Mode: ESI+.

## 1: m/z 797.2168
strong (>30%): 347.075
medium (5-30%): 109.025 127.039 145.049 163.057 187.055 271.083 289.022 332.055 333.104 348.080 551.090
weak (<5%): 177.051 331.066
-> Best ion formula, uncertain: C35H41O21+. This scan alone may not settle the call. tR 3.3 min.
Peaks:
- 551.090 C20H23O18+
- 347.075 C17H15O8+
- 333.104 C10H21O12+
- 331.066 C13H15O10+
- 145.049 C6H9O4+
- 127.039 C6H7O3+

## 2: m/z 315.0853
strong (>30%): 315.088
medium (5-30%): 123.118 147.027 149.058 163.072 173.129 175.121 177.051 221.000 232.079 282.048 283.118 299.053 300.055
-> Best ion formula, uncertain: C17H15O6+. This scan alone may not settle the call. tR 3.4 min.

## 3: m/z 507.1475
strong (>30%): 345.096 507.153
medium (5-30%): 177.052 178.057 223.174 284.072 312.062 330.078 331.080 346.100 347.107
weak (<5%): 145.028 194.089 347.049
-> Ion formula C24H27O12+; adduct and structure open. This scan alone may not settle the call. tR 3.5 min.
Peaks:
- 507.153 C24H27O12+ (precursor)
- 345.096 C18H17O7+ loss of C6H10O5
- 145.028 C9H5O2+

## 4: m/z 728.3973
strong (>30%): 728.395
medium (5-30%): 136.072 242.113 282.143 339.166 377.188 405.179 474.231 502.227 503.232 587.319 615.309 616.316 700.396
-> Best ion formula, uncertain: C36H54N7O9+. tR 3.9 min.
Ranked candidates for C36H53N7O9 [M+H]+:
- CC(C)CC1NC(=O)C(Cc2ccc(O)cc2)NC(=O)CNC(=O)C(CO)NC(=O)C2CCCN2C(=O)C2CCCN2C(=O)C(CC(C)C)NC1=O (0.14)
- not listed (0.86)
Peaks:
- 728.395 C36H54N7O9+ (precursor)
- 700.396 C35H54N7O8+ loss of CO
- 615.309 C30H43N6O8+ loss of C6H11NO

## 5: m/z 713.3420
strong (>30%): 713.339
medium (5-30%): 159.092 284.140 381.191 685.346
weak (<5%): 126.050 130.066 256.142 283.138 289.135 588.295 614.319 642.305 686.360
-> Best ion formula, uncertain: C37H45N8O7+. tR 3.9 min.
Peaks:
- 713.339 C37H45N8O7+ (precursor)
- 685.346 C36H45N8O6+ loss of CO
- 642.305 C34H40N7O6+ loss of C3H5NO
- 289.135 C8H17N8O4+
- 159.092 C10H11N2+

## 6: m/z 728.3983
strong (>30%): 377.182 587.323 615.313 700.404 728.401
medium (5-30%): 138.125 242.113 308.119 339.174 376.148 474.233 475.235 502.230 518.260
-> Best ion formula, uncertain: C36H54N7O9+. tR 3.9 min.
Ranked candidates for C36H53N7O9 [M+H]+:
- CC(C)CC1NC(=O)C(Cc2ccc(O)cc2)NC(=O)CNC(=O)C(CO)NC(=O)C2CCCN2C(=O)C2CCCN2C(=O)C(CC(C)C)NC1=O (0.19)
- Citrusin III, CC(C)CC1NC(=O)C2CCCN2C(=O)C(CO)NC(=O)CNC(=O)C(Cc2ccc(O)cc2)NC(=O)C2CCCN2C(=O)C(CC(C)C)NC1=O (0.08)
- not listed (0.73)
Peaks:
- 728.401 C36H54N7O9+ (precursor)
- 700.404 C35H54N7O8+ loss of CO
- 502.230 C24H32N5O7+

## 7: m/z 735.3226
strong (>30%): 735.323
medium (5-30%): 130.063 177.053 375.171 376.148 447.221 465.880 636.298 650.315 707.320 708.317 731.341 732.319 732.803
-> Best ion formula, uncertain: C37H44N8NaO7+. Another ion of the same compound would help confirm this. tR 3.9 min.
Peaks:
- 735.323 C37H44N8NaO7+ (precursor)
- 130.063 C7H9NNa+

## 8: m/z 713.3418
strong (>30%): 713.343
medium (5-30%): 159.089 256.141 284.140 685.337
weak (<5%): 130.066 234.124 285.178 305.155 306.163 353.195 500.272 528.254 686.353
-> Best ion formula, uncertain: C37H45N8O7+. This scan alone may not settle the call. tR 3.9 min.
Peaks:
- 713.343 C37H45N8O7+ (precursor)
- 284.140 C16H18N3O2+
- 234.124 C12H16N3O2+
- 130.066 C9H8N+

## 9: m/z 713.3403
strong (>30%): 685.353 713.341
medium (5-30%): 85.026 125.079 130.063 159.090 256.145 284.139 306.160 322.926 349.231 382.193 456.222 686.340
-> Best ion formula, uncertain: C37H45N8O7+. This scan alone may not settle the call. tR 3.9 min.
Peaks:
- 713.341 C37H45N8O7+ (precursor)
- 382.193 C25H24N3O+
- 306.160 C19H20N3O+
- 284.139 C16H18N3O2+
- 130.063 C9H8N+

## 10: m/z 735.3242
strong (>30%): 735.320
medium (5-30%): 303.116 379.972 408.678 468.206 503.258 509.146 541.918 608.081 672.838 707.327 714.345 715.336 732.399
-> Best ion formula, uncertain: C37H44N8NaO7+. Another ion of the same compound would help confirm this. tR 4.0 min.

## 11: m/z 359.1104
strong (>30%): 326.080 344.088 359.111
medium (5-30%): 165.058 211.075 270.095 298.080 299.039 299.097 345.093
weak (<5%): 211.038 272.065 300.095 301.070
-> Likely formula C19H18O7 ([M+H]+, ion C19H19O7+). Class: Flavonoids. tR 4.0 min.
Ranked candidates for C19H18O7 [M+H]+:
- COc1cc(OC)c2c(=O)c(O)c(-c3ccc(OC)c(OC)c3)oc2c1 (0.14)
- 8-Hydroxy-5,7,3',4'-tetramethoxy-4-phenylcoumarin, COc1ccc(-c2cc(=O)oc3c(O)c(OC)cc(OC)c23)cc1OC (0.07)
- COc1ccc(-c2oc3cc(OC)cc(OC)c3c(=O)c2O)c(OC)c1 (0.03)
- not listed (0.76)
Peaks:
- 359.111 C19H19O7+ (precursor)
- 301.070 C16H13O6+ loss of C3H6O
- 211.075 C14H11O2+ loss of C5H8O5
- 211.038 C13H7O3+ loss of C6H12O4

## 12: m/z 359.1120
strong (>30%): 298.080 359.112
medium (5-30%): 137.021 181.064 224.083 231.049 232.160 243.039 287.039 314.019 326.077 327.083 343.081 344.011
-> Likely formula C19H18O7 ([M+H]+, ion C19H19O7+). Class: Flavonoids. tR 4.1 min.
Ranked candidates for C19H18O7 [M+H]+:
- COc1cc(OC)c2c(=O)c(O)c(-c3ccc(OC)c(OC)c3)oc2c1 (0.32)
- 3-hydroxy-7,3',4',5'-tetramethoxyflavone, COc1ccc2c(=O)c(O)c(-c3cc(OC)c(OC)c(OC)c3)oc2c1 (0.06)
- COc1ccc(-c2oc3cc(OC)cc(OC)c3c(=O)c2O)c(OC)c1 (0.05)
- COc1cc(OC)cc(-c2oc3cc(OC)cc(OC)c3c(=O)c2O)c1 (0.05)
- COc1cc(OC)c2oc(-c3ccc(OC)c(OC)c3)c(O)c(=O)c2c1 (0.03)
- not listed (0.49)
Peaks:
- 359.112 C19H19O7+ (precursor)
- 343.081 C18H15O7+ loss of CH4
- 327.083 C18H15O6+ loss of CH4O
- 231.049 C9H11O7+ loss of C10H8
- 181.064 C13H9O+ loss of C6H10O6

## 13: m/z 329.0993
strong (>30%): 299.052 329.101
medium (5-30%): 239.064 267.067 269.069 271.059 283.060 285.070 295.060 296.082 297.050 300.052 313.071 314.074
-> Likely formula C18H16O6 ([M+H]+, ion C18H17O6+). This scan alone may not settle the call. tR 4.1 min.
Ranked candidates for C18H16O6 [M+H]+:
- 4'-Hydroxy-5,6,7-trimethoxyflavone, COc1cc2oc(-c3ccc(O)cc3)cc(=O)c2c(OC)c1OC (0.10)
- 7-Hydroxy-2-(3,4,5-trimethoxyphenyl)-4H-chromen-4-one, COc1cc(-c2cc(=O)c3ccc(O)cc3o2)cc(OC)c1OC (0.04)
- not listed (0.86)
Peaks:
- 329.101 C18H17O6+ (precursor)
- 313.071 C17H13O6+ loss of CH4
- 299.052 C16H11O6+ loss of C2H6
- 295.060 C17H11O5+ loss of CH6O
- 283.060 C16H11O5+ loss of C2H6O
- 271.059 C15H11O5+ loss of C3H6O
- 267.067 C16H11O4+ loss of C2H6O2

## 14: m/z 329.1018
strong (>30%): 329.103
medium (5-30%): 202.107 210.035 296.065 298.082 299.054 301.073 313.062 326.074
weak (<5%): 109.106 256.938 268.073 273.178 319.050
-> Best ion formula, uncertain: C18H17O6+. tR 4.1 min.

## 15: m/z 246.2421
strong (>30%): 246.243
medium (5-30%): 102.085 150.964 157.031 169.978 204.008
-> Best ion formula, uncertain: C14H32NO2+. tR 4.2 min.

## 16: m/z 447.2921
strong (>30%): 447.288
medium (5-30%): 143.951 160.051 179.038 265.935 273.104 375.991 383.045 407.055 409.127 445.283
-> Best ion formula, uncertain: C21H44NaO8+. Another ion of the same compound would help confirm this. tR 4.3 min.

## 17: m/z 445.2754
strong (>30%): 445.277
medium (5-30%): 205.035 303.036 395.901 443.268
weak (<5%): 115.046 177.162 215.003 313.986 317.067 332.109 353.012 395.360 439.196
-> Best ion formula, uncertain: C21H42NaO8+. Another ion of the same compound would help confirm this. tR 4.4 min.

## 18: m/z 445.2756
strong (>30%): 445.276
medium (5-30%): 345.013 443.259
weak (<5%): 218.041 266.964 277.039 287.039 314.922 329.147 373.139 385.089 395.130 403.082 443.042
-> Best ion formula, uncertain: C21H42NaO8+. Another ion of the same compound would help confirm this. tR 4.4 min.

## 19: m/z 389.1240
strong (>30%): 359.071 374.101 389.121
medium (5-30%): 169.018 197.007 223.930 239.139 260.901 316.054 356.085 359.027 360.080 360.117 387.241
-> Likely formula C20H20O8 ([M+H]+, ion C20H21O8+). tR 4.4 min.

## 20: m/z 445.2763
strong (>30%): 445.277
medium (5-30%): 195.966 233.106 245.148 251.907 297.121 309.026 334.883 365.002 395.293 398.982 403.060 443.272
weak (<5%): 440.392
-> Best ion formula, uncertain: C21H42NaO8+. Another ion of the same compound would help confirm this. tR 4.4 min.

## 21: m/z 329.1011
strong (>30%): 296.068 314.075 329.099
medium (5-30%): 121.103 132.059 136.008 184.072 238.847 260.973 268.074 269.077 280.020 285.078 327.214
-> Likely formula C18H16O6 ([M+H]+, ion C18H17O6+). tR 4.4 min.

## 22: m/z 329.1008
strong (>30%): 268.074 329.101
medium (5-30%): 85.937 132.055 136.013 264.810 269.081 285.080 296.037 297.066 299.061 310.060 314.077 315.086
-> Best ion formula, uncertain: C18H17O6+. tR 4.4 min.

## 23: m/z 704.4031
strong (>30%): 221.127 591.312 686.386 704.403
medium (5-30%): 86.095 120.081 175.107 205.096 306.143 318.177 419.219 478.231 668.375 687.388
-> Unassigned. tR 4.4 min.

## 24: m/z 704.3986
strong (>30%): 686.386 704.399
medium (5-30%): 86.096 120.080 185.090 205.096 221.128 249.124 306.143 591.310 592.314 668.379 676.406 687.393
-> Likely formula C34H53N7O9 ([M+H]+, ion C34H54N7O9+). Class: Carboxylic acids and derivatives. tR 4.5 min.
Peaks:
- 704.399 C34H54N7O9+ (precursor)
- 686.386 C34H52N7O8+ loss of H2O
- 676.406 C33H54N7O8+ loss of CO
- 668.379 C34H50N7O7+ loss of 2 H2O
- 591.310 C28H43N6O8+ loss of C6H11NO
- 249.124 C13H17N2O3+
- 221.128 C12H17N2O2+
- 205.096 C11H13N2O2+
- 120.080 C8H10N+
- 86.096 C5H12N+

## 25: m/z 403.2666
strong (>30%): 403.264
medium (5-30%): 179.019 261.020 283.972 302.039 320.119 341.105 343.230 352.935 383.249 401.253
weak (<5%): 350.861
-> Best ion formula, uncertain: C19H40NaO7+. Another ion of the same compound would help confirm this. tR 4.5 min.

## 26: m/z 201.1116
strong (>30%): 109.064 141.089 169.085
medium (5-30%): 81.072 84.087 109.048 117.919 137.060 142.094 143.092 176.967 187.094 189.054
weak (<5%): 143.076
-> Likely formula C10H16O4 ([M+H]+, ion C10H17O4+). This scan alone may not settle the call. tR 4.5 min.
Ranked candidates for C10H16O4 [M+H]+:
- dimethyl cyclohexane-1,1-dicarboxylate, COC(=O)C1(C(=O)OC)CCCCC1 (0.06)
- dimethyl cyclohexanedicarboxylate, COC(=O)C1CCC(C(=O)OC)CC1 (0.06)
- not listed (0.88)
Peaks:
- 169.085 C9H13O3+ loss of CH4O
- 137.060 C8H9O2+ loss of C2H8O2
- 109.064 C7H9O+ loss of C3H8O3
- 109.048 C3H9O4+ loss of C7H8

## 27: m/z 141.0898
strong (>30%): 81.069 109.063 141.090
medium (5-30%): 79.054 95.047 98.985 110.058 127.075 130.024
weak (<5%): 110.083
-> Best ion formula, uncertain: C8H13O2+. This scan alone may not settle the call. tR 4.5 min.
Peaks:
- 141.090 C8H13O2+ (precursor)
- 127.075 C7H11O2+ loss of CH2
- 109.063 C7H9O+ loss of CH4O
- 81.069 C6H9+ loss of C2H4O2
- 79.054 C6H7+ loss of C2H6O2

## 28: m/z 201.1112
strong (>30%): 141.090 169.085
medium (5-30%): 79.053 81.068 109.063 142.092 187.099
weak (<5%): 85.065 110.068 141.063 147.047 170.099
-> Ion formula C10H17O4+; adduct and structure open. This scan alone may not settle the call. tR 4.5 min.
Ranked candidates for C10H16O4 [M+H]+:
- dimethyl cyclohexanedicarboxylate, COC(=O)C1CCC(C(=O)OC)CC1 (0.20)
- dimethyl 2-methyl-5-methylidenehexanedioate, C=C(CCC(C)C(=O)OC)C(=O)OC (0.05)
- not listed (0.75)
Peaks:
- 169.085 C9H13O3+ loss of CH4O
- 141.090 C8H13O2+ loss of C2H4O2
- 85.065 C5H9O+ loss of C5H8O3
- 81.068 C6H9+ loss of C4H8O4
- 79.053 C6H7+ loss of C4H10O4

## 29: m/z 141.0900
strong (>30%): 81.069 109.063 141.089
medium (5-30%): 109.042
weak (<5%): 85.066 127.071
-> Ion formula C8H13O2+; adduct and structure open. This scan alone may not settle the call. tR 4.6 min.

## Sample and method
Species: Citrus sinensis
Instrument: maXis 4G
Sample: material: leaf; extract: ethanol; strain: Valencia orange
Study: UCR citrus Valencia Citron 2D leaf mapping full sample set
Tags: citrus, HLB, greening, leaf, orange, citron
